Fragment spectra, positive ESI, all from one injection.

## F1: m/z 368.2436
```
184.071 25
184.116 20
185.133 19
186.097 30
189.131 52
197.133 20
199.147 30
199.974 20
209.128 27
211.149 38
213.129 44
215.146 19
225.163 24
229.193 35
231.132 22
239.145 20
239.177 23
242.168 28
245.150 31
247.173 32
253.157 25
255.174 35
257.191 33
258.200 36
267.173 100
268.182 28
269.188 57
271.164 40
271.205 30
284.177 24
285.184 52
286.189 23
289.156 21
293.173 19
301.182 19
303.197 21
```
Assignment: Best ion formula, uncertain: C20H34NO5+. Elutes at 4.2 min.

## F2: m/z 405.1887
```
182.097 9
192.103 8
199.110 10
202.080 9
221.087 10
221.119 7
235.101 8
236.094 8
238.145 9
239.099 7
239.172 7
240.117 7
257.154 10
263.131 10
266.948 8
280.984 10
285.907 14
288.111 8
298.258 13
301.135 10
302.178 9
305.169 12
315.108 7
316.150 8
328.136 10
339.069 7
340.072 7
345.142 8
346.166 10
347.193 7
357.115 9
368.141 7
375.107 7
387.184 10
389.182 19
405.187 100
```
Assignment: Best ion formula, uncertain: C20H30NaO7+. This ion alone may not settle the call. Elutes at 3.6 min.

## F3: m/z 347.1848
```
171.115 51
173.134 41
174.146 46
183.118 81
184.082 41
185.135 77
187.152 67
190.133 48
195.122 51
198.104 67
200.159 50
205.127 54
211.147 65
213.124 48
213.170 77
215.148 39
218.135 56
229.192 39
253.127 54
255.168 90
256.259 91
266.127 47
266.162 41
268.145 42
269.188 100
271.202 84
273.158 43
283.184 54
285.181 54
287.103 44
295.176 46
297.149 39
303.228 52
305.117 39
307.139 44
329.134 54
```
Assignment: Best ion formula, uncertain: C20H27O5+. Some main peaks are unassigned, so the spectrum may be mixed. Elutes at 5.4 min.

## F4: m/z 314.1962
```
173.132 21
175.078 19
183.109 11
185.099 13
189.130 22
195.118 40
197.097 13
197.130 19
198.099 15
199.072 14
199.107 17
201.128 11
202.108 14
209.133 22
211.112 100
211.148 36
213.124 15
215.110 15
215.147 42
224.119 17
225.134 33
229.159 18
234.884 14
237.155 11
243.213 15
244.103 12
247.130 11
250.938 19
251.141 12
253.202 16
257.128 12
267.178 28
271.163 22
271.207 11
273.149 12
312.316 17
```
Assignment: Best ion formula, uncertain: C16H28NO5+. Some main peaks are unassigned, so the spectrum may be mixed. Elutes at 5.4 min.

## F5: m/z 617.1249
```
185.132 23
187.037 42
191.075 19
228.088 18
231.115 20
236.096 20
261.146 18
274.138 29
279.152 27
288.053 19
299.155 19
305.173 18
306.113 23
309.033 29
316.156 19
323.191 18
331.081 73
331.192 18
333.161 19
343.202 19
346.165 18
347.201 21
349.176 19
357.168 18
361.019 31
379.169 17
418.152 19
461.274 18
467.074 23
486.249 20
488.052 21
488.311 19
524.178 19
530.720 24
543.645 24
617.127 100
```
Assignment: Best ion formula, uncertain: C30H26NaO13+. This ion alone may not settle the call. Elutes at 4.5 min.

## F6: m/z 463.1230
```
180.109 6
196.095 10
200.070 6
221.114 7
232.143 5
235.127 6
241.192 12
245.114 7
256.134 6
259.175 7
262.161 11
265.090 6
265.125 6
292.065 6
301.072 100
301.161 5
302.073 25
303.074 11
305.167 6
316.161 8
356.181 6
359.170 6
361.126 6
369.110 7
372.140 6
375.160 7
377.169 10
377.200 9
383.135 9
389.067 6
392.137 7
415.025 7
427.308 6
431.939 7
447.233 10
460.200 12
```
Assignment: The ion is C22H23O11+. Elutes at 3.8 min.

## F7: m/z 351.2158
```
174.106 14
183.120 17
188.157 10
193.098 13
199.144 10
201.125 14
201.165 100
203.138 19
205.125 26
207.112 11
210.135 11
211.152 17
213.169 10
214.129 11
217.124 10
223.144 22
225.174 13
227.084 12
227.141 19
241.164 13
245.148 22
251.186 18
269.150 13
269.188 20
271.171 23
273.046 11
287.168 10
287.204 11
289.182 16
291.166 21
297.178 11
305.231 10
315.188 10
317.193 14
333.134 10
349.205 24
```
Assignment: Best ion formula, uncertain: C20H31O5+. Some main peaks are unassigned, so the spectrum may be mixed. Elutes at 3.6 min.

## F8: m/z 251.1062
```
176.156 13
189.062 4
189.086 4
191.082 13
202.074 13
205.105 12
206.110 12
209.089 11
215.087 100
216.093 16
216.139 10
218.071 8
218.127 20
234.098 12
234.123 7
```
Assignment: Best ion formula, uncertain: C17H15O2+. This ion alone may not settle the call. Elutes at 5.9 min.

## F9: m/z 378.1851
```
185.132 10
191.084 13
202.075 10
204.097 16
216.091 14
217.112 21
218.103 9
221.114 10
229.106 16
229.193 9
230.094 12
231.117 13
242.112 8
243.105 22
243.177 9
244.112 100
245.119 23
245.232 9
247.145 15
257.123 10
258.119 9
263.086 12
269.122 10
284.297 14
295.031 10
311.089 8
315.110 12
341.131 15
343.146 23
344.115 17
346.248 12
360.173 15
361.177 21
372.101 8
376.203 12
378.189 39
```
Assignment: Ranked ion formulas (unconfirmed): C17H33NO4PS+, score 0.19; C19H28N3O3S+, score 0.19. Elutes at 6.0 min.

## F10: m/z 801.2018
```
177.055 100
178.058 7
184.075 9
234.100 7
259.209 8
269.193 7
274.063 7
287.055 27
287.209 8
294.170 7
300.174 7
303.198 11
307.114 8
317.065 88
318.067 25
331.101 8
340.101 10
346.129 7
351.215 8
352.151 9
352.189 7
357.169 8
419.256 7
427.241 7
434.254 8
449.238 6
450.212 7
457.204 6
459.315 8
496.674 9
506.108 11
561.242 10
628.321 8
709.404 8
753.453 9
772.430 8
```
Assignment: Best ion formula, uncertain: C41H37O17+. Confidence 0.67. Elutes at 5.1 min.
Structure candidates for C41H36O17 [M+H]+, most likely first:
  COc1cc(C=CC(=O)OCC2OC(Oc3c(-c4ccc(O)c(OC)c4)oc4cc(O)cc(O)c4c3=O)C(O)C(OC(=O)C=Cc3ccc(O)cc3)C2O)ccc1O, p=10%
  COc1cc(C=CC(=O)OC2C(CO)OC(Oc3c(-c4ccc(O)cc4)oc4cc(O)cc(O)c4c3=O)C(OC(=O)C=Cc3ccc(O)c(OC)c3)C2O)ccc1O, p=5%
  COc1cc(C=CC(=O)OCC2OC(Oc3cc(O)c4c(=O)c(O)c(-c5ccc(O)c(OC)c5)oc4c3)C(OC(=O)C=Cc3ccc(O)cc3)C(O)C2O)ccc1O (in silico), p=3%
  something else, p=82%
Peak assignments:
  177.055 C10H9O3+
  287.055 C15H11O6+
  317.065 C16H13O7+
  331.101 C14H19O9+
  357.169 C21H25O5+
  427.241 C33H31+

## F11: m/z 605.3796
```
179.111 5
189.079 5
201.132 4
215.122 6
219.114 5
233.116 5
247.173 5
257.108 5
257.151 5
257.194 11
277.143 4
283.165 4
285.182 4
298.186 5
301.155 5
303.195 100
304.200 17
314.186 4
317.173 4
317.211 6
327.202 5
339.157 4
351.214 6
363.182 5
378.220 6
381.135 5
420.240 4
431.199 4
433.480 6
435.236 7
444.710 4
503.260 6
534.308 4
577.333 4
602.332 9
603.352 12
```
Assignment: Best ion formula, uncertain: C33H53N2O8+. Confidence 0.56. Elutes at 5.8 min.
Peak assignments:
  233.116 C14H17O3+
  257.108 C18H13N2+
  257.151 C12H21N2O4+
  277.143 C16H21O4+
  283.165 C14H23N2O4+
  298.186 C12H28NO7+
  301.155 C17H21N2O3+
  303.195 C19H27O3+
  317.211 C20H29O3+
  327.202 C14H31O8+
  351.214 C15H31N2O7+
  435.236 C24H35O7+
  534.308 C29H44NO8+

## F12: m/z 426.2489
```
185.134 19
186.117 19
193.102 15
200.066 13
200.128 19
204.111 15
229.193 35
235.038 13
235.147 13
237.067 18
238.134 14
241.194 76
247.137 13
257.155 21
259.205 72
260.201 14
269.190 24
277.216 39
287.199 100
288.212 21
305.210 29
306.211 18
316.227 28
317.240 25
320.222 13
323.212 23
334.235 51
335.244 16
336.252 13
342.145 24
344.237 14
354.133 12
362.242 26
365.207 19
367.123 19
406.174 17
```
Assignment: Best ion formula, uncertain: C22H36NO7+. Elutes at 4.8 min.

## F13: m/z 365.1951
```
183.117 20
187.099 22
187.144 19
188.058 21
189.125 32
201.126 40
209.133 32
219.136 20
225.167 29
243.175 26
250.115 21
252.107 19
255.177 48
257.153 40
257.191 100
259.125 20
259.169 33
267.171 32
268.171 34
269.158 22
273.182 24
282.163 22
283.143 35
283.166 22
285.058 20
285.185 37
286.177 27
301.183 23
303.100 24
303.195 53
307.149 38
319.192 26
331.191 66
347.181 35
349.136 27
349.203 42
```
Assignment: Likely formula C20H28O6 ([M+H]+, ion C20H29O6+). Some main peaks are unassigned, so the spectrum may be mixed. Elutes at 3.5 min.

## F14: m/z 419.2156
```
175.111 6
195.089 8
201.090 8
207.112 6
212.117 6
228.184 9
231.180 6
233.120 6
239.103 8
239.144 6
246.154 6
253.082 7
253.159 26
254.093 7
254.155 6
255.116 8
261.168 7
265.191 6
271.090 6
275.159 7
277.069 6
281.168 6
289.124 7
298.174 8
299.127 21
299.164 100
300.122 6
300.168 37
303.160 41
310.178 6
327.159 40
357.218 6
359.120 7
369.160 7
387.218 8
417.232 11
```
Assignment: Best ion formula, uncertain: C22H31N2O6+. A better scan would help confirm this. Confidence 0.77. Elutes at 4.4 min.
Peak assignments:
  175.111 C12H15O+
  207.112 C11H15N2O2+
  239.103 C11H15N2O4+
  253.082 C11H13N2O5+
  253.159 C18H21O+
  254.155 C17H20NO+
  255.116 C20H15+
  265.191 C15H25N2O2+
  275.159 C12H23N2O5+
  277.069 C14H13O6+
  299.127 C18H19O4+
  299.164 C19H23O3+
  300.122 C17H18NO4+
  303.160 C18H23O4+
  327.159 C20H23O4+
  357.218 C21H29N2O3+

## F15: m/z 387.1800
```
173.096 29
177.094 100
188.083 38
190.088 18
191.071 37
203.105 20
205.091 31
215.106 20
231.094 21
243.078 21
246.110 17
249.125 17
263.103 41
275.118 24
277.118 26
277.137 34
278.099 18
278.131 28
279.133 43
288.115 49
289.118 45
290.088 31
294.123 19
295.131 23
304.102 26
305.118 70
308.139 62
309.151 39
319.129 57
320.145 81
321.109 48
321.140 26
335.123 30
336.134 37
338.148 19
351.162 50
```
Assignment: Likely formula C22H26O6 ([M+H]+, ion C22H27O6+). Some main peaks are unassigned, so the spectrum may be mixed. Elutes at 5.2 min.

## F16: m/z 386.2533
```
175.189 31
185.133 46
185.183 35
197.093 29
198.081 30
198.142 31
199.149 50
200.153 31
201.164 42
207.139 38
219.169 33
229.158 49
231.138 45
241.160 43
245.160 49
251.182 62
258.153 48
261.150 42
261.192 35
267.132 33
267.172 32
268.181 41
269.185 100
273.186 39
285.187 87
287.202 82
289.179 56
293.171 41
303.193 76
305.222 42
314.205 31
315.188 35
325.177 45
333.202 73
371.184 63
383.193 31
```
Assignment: Best ion formula, uncertain: C20H36NO6+. Elutes at 4.0 min.

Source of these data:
Source: Trachymyrmex septentrionalis fungus garden
Mass spectrometer: maXis
Material: fungus garden
Extract: dichloromethane/methanol
Method: C18 reversed phase, ESI, maXis Q-TOF
Dataset: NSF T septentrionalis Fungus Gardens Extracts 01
